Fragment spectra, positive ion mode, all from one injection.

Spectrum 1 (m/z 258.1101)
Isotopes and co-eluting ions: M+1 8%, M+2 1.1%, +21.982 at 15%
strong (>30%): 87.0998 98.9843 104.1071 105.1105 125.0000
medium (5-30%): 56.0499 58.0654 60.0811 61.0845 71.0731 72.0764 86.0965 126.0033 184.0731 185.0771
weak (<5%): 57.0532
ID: Ion formula C8H21NO6P+; adduct and structure open. It comes off at 803 s. CE 53.
Assigned peaks: 184.0731 C5H15NO4P+; 125.0000 C2H6O4P+; 104.1071 C5H14NO+; 98.9843 H4O4P+; 86.0965 C5H12N+; 60.0811 C3H10N+; 58.0654 C3H8N+; 56.0499 C3H6N+

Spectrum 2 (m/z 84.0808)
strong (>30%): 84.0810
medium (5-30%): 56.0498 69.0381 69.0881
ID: Likely formula C5H9N ([M+H]+, ion C5H10N+). The spectrum may be mixed. It comes off at 832 s. CE 53.

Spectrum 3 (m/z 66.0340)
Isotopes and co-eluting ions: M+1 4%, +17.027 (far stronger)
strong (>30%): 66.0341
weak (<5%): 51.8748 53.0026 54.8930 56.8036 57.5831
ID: Best ion formula, uncertain: C4H4N+. This ion alone may not settle the call. It comes off at 832 s. CE 53.

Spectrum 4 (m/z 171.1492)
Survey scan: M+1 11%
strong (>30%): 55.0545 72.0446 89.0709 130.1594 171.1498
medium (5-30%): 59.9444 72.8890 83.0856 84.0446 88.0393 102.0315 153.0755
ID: Tentatively 3-Cyclohexyl-1,1-dimethylurea, CN(C)C(=O)NC1CCCCC1 (C9H18N2O, [M+H]+). It comes off at 874 s. CE 53.
Candidates for C9H18N2O [M+H]+, with the chance of each: 3-Cyclohexyl-1,1-dimethylurea, CN(C)C(=O)NC1CCCCC1 (0.58); N,N,4,4,6-pentamethyl-5,6-dihydro-1,3-oxazin-2-amine, CC1CC(C)(C)N=C(N(C)C)O1 (0.10); something else (0.32)
Assigned peaks: 171.1498 C9H19N2O+ (precursor); 89.0709 C3H9N2O+; 84.0446 C4H6NO+; 83.0856 C6H11+; 72.0446 C3H6NO+; 55.0545 C4H7+

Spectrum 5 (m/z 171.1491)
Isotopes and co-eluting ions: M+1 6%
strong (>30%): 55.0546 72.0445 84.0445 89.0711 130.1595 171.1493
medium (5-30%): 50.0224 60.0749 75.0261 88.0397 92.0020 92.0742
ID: Tentatively 3-Cyclohexyl-1,1-dimethylurea, CN(C)C(=O)NC1CCCCC1 (C9H18N2O, [M+H]+). It comes off at 749 s. CE 53.
Candidates for C9H18N2O [M+H]+, with the chance of each: 3-Cyclohexyl-1,1-dimethylurea, CN(C)C(=O)NC1CCCCC1 (0.58); N,N,4,4,6-pentamethyl-5,6-dihydro-1,3-oxazin-2-amine, CC1CC(C)(C)N=C(N(C)C)O1 (0.10); something else (0.32)
Assigned peaks: 171.1493 C9H19N2O+ (precursor); 89.0711 C3H9N2O+; 84.0445 C4H6NO+; 72.0445 C3H6NO+; 55.0546 C4H7+

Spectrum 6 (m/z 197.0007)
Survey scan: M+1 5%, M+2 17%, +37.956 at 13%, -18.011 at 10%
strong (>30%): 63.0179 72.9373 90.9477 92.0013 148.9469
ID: Reads as inorganic or metal-containing ion. A better scan would help confirm this. It comes off at 877 s. CE 53.

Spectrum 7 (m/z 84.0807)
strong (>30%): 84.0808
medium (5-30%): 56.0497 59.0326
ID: Ion formula C5H10N+; adduct and structure open. A better scan would help confirm this. The spectrum may be mixed. It comes off at 877 s. CE 53.
Assigned peaks: 84.0808 C5H10N+ (precursor); 56.0497 C3H6N+

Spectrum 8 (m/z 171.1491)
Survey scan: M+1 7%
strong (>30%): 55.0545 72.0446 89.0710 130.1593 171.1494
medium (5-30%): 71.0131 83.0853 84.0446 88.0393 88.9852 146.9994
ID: Tentatively 3-Cyclohexyl-1,1-dimethylurea, CN(C)C(=O)NC1CCCCC1 (C9H18N2O, [M+H]+). It comes off at 774 s. CE 53.
Candidates for C9H18N2O [M+H]+, with the chance of each: 3-Cyclohexyl-1,1-dimethylurea, CN(C)C(=O)NC1CCCCC1 (0.58); N,N,4,4,6-pentamethyl-5,6-dihydro-1,3-oxazin-2-amine, CC1CC(C)(C)N=C(N(C)C)O1 (0.10); something else (0.32)
Assigned peaks: 171.1494 C9H19N2O+ (precursor); 89.0710 C3H9N2O+; 84.0446 C4H6NO+; 83.0853 C6H11+; 72.0446 C3H6NO+; 55.0545 C4H7+

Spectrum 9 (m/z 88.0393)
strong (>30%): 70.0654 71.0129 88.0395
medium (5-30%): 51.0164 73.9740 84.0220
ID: Ion formula C3H6NO2+; adduct and structure open. A better scan would help confirm this. The spectrum may be mixed. It comes off at 877 s. CE 53.

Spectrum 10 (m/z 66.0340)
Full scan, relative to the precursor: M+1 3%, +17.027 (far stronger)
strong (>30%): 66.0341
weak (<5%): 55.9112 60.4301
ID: Best ion formula, uncertain: C4H4N+. This ion alone may not settle the call. It comes off at 758 s. CE 53.

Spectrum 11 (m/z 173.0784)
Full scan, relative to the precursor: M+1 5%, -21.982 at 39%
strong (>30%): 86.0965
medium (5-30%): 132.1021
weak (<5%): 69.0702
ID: Unassigned. It comes off at 854 s. CE 53.

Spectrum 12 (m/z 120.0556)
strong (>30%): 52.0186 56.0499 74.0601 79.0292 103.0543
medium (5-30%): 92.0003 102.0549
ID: Ion formula C6H6N3+; adduct and structure open. A better scan would help confirm this. The spectrum may be mixed. It comes off at 855 s. CE 53.

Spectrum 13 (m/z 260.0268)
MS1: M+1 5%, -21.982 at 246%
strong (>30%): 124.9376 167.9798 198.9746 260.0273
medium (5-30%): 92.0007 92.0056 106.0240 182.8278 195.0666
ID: Reads as inorganic or metal-containing ion. It comes off at 762 s. CE 53.

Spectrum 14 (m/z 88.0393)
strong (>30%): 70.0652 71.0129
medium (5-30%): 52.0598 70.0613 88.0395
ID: Ion formula C3H6NO2+; adduct and structure open. The spectrum may be mixed. It comes off at 832 s. CE 53.

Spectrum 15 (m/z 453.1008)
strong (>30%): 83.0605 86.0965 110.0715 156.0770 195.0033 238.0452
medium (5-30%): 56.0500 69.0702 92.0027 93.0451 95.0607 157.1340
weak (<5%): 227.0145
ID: Best ion formula, uncertain: C10H28N2NaO12P2+. This ion alone may not settle the call. The spectrum may be mixed. It comes off at 768 s. CE 53.
Assigned peaks: 238.0452 C5H14NNaO6P+; 157.1340 C8H17N2O+; 95.0607 C5H7N2+; 93.0451 C5H5N2+; 86.0965 C5H12N+; 83.0605 C4H7N2+; 69.0702 C5H9+; 56.0500 C3H6N+

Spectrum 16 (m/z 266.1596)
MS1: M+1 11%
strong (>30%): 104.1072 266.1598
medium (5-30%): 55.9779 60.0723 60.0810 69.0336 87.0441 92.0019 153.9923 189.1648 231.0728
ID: Likely formula C11H24NO6 ([M]+, ion C11H24NO6+). A better scan would help confirm this. It comes off at 784 s. CE 53.
Candidates for C11H24NO6 [M]+, with the chance of each: C[N+](C)(C)CCOC1OC(CO)C(O)C(O)C1O (0.40); C[N+](C)(C)CCOCC1OC(O)C(O)C(O)C1O (0.03); something else (0.57)
Assigned peaks: 266.1598 C11H24NO6+ (precursor); 104.1072 C5H14NO+; 87.0441 C4H7O2+; 69.0336 C4H5O+; 60.0810 C3H10N+

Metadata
Mass spectrometer: Thermo Q Exactive Orbitrap
This injection: run type: pooled QC; chromatography: HILIC; Merck SeQuant ZIC-HILIC (150 x 2.1 mm, 5 µm); material: Duodenum
Project: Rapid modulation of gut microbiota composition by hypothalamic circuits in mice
